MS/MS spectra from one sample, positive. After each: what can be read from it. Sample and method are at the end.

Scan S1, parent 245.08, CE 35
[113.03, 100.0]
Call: Composition C9H13N2O6+; not identified further. A better scan would help confirm this. Elutes at 11.7 min.

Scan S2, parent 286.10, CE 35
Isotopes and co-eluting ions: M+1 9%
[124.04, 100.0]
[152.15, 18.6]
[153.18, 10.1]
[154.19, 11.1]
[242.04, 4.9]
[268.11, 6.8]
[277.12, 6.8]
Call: Tentative composition C11H16N3O6+. Another ion of the same compound would help confirm this. Confidence 0.72. Elutes at 11.7 min.

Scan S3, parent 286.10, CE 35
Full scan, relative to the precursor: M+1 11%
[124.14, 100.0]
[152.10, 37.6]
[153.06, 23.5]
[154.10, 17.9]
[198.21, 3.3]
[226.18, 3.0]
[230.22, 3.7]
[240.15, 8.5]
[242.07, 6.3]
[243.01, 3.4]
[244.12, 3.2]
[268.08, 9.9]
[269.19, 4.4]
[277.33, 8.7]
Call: Tentative composition C11H16N3O6+. Another ion of the same compound would help confirm this. Elutes at 11.7 min.

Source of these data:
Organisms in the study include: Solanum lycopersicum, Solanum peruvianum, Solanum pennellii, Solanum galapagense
Instrument: LTQ-FT (Thermo Fisher Scientific)
Sample: cultivar: LA0716; tissue: fruit; organism: Solanum pennellii
Project: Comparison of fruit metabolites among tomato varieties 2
